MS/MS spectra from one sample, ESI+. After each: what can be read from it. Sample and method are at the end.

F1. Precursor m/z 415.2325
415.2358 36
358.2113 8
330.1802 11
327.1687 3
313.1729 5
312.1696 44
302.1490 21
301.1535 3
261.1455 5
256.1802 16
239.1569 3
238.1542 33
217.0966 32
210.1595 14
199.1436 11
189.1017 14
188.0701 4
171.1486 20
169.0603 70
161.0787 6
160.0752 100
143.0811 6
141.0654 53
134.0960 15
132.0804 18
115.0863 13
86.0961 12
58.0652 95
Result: Main product ions: 312.1696 C18H22N3O2+, 238.1542 C12H20N3O2+, 169.0603 C7H9N2O3+, 160.0752 C10H10NO+, 141.0654 C6H9N2O2+, 58.0652 C3H8N+. Tentatively Tentoxin, CC(C)CC1NC(=O)C(C)N(C)C(=O)CNC(=O)C(=Cc2ccccc2)N(C)C1=O or a related isomer (C22H30N4O4, [M+H]+). Class: Carboxylic acids and derivatives. tR 4.2 min.
Possible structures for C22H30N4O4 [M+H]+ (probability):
Tentoxin, CC(C)CC1NC(=O)C(C)N(C)C(=O)CNC(=O)C(=Cc2ccccc2)N(C)C1=O, p=67%
something else, p=33%

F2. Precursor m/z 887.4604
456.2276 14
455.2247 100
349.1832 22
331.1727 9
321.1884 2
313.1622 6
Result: Tentatively CC(C)CC1NC(=O)C(C)N(C)C(=O)CNC(=O)C(C(O)c2ccccc2)N(C)C1=O or a related isomer (C22H32N4O5, [2M+Na]+). Class: Carboxylic acids and derivatives. This ion alone may not settle the call. tR 4.2 min.

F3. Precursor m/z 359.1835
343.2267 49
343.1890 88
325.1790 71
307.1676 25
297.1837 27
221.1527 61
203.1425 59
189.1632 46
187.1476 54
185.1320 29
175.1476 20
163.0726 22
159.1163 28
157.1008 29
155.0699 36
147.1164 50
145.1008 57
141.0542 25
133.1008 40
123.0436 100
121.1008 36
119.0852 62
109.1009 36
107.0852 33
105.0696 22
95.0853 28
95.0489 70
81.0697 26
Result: Best ion formula, uncertain: C21H27O5+. A better scan would help confirm this. tR 4.2 min.

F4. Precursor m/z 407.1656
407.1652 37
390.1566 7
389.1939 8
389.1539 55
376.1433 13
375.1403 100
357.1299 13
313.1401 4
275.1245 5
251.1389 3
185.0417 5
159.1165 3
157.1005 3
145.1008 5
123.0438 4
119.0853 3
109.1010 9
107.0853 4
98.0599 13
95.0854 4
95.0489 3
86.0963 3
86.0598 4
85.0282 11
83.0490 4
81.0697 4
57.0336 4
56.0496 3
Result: Peaks explained: 375.1403 C18H24NaO7+, 275.1245 C14H20NaO4+, 185.0417 C6H10NaO5+, 145.1008 C11H13+, 109.1010 C8H13+, 85.0282 C4H5O2+. Ion C19H28NaO8+, likely [M+Na]+ of C19H28O8; structure open. tR 4.2 min.

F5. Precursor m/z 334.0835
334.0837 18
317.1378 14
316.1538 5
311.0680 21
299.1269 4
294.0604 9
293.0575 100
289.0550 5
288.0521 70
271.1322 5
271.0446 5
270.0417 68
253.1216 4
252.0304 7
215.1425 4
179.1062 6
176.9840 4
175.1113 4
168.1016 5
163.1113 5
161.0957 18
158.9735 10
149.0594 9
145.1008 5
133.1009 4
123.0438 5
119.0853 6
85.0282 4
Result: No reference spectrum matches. Formula: undetermined. Fragments with one fitting formula: 168.1016 C9H14NO2+, 119.0853 C9H11+. tR 4.2 min.

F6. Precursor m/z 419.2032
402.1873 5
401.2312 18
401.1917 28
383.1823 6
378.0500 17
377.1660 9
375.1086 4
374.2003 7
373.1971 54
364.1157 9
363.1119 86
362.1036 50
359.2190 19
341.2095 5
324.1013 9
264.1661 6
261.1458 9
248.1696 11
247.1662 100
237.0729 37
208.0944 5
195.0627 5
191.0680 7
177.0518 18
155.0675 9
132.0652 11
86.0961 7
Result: Ion C21H32NaO7+, likely [M+Na]+ of C21H32O7; structure open. A better scan would help confirm this. tR 4.2 min.

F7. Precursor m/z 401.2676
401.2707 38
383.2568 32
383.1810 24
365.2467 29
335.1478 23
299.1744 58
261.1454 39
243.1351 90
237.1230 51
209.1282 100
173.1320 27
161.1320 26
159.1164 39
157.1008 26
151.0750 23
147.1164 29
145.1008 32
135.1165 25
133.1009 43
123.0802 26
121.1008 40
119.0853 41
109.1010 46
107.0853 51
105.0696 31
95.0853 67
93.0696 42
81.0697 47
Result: Peaks explained: 133.1009 C10H13+, 109.1010 C8H13+, 107.0853 C8H11+, 95.0853 C7H11+, 93.0696 C7H9+, 81.0697 C6H9+. The ion is C25H37O4+. tR 4.2 min.

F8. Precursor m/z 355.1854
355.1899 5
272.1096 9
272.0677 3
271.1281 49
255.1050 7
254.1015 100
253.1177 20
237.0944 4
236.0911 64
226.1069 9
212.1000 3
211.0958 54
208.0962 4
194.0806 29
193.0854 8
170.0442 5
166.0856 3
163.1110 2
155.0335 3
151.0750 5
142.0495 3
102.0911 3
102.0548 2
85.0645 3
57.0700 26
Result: Fragments: 271.1281 C12H19N2O5+, 254.1015 C12H16NO5+, 236.0911 C12H14NO4+, 211.0958 C11H15O4+. Best ion formula, uncertain: C17H27N2O6+. tR 4.2 min.

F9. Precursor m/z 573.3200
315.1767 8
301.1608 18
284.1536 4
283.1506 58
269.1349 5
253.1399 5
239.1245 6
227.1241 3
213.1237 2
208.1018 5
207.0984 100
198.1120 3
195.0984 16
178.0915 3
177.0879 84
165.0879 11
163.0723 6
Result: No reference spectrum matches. Formula: undetermined. tR 4.2 min.

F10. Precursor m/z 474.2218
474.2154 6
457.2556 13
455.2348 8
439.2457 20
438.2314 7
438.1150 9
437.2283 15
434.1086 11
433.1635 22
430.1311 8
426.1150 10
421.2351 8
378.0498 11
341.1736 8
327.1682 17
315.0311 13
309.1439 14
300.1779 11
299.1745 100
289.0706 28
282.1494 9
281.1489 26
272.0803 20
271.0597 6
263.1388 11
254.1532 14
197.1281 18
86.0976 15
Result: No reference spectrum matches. Formula: undetermined. tR 4.2 min.

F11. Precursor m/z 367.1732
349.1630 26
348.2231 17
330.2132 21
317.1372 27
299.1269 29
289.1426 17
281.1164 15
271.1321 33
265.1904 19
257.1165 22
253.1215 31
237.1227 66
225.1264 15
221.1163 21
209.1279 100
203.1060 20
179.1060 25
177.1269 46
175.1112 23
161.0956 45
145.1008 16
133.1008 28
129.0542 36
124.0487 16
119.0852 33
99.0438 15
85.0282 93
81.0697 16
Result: Assigned ions: 177.1269 C12H17O+, 161.0956 C11H13O+, 129.0542 C6H9O3+, 85.0282 C4H5O2+. Ion C19H27O7+, likely [M+H]+ of C19H26O7; structure open. tR 4.2 min.

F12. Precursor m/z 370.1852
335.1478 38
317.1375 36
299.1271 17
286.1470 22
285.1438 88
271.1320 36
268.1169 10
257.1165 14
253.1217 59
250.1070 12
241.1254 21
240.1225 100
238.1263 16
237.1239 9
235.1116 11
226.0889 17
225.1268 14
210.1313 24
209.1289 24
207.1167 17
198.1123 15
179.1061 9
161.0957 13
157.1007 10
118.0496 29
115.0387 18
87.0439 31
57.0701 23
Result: Assigned ions: 335.1478 C18H23O6+, 317.1375 C18H21O5+, 271.1320 C17H19O3+, 253.1217 C17H17O2+, 240.1225 C12H18NO4+, 87.0439 C4H7O2+. Best ion formula, uncertain: C18H28NO7+. tR 4.2 min.

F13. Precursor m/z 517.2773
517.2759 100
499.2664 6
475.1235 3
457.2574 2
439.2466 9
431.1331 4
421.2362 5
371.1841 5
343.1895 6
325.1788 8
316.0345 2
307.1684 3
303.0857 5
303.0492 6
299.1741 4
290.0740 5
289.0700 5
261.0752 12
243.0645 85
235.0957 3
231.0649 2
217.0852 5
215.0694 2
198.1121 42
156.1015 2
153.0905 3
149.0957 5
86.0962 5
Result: Best ion formula, uncertain: C29H41O8+. A better scan would help confirm this. tR 4.2 min.

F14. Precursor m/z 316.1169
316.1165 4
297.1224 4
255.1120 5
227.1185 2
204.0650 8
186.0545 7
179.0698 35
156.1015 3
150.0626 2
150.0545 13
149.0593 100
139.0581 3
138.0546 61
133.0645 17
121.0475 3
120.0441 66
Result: Fragments: 149.0593 C9H9O2+, 120.0441 C7H6NO+. Ion C17H18NO5+, likely [M+H]+ of C17H17NO5; structure open. tR 4.2 min.

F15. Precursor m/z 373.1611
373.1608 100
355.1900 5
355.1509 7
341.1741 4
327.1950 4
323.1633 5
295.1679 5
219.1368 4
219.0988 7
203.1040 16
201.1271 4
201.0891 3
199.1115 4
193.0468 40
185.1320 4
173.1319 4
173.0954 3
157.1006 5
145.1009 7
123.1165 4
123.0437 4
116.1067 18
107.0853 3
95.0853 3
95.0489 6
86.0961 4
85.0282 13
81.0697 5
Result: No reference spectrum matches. Formula: undetermined. Losses from the precursor: H2O to 355.1509. Fragments with one fitting formula: 157.1006 C12H13+, 145.1009 C11H13+, 123.1165 C9H15+, 116.1067 C6H14NO+, 95.0489 C6H7O+, 86.0961 C5H12N+, 85.0282 C4H5O2+, 81.0697 C6H9+. tR 4.2 min.

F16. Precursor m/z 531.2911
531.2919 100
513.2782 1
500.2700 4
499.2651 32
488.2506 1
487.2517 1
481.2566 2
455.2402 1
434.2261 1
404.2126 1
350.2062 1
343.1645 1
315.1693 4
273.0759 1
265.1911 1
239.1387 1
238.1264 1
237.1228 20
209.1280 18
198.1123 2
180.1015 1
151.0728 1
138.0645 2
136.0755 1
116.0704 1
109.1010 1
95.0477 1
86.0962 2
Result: The ion is C28H44NaO8+. A better scan would help confirm this. tR 4.2 min.

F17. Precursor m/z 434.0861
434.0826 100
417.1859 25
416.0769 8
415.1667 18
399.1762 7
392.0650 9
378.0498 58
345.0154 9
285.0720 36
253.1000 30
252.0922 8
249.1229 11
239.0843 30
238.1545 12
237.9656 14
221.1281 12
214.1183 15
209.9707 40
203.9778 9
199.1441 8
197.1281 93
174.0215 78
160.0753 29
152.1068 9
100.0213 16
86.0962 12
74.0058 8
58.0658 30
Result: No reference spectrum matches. Formula: undetermined. Fragments with one fitting formula: 152.1068 C9H14NO+, 86.0962 C5H12N+. tR 4.3 min.

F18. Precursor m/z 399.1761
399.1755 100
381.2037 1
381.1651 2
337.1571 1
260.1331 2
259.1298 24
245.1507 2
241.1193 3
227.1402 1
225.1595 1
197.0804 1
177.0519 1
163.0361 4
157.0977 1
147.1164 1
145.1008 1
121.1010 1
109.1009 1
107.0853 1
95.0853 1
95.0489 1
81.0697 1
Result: Peaks explained: 259.1298 C14H20NaO3+, 163.0361 C7H8NaO3+. Ion C21H28NaO6+, likely [M+Na]+ of C21H28O6; structure open. tR 4.3 min.
Possible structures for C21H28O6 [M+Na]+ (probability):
Talarolutin C, CC1CC(=O)C2=C(O1)OC1(C)CCC3(O)C(C)(C)C4OC4C(=O)C3(C)C1C2, p=13%
CC1CC2=C(CC3C(C)(CCC4(O)C(C)(C)C5OC5C(=O)C34C)O2)C(=O)O1, p=5%
something else, p=82%

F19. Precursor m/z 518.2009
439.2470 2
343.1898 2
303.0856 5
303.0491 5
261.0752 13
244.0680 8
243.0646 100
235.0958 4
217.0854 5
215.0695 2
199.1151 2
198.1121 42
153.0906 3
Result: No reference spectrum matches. Tentative formulas, best first: C26H32NO10+, score 0.80. Assuming C26H32NO10+: fragment formulas: 303.0856 C16H15O6+, 303.0491 C15H11O7+, 261.0752 C14H13O5+, 243.0646 C14H11O4+, 217.0854 C13H13O3+, 198.1121 C10H16NO3+. tR 4.3 min.

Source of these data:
Species: Alternaria
Mass spectrometer: Q Exactive
Sample: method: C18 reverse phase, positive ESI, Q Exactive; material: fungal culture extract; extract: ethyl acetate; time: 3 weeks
Project: Chemical and Genetic Fungal Diversity
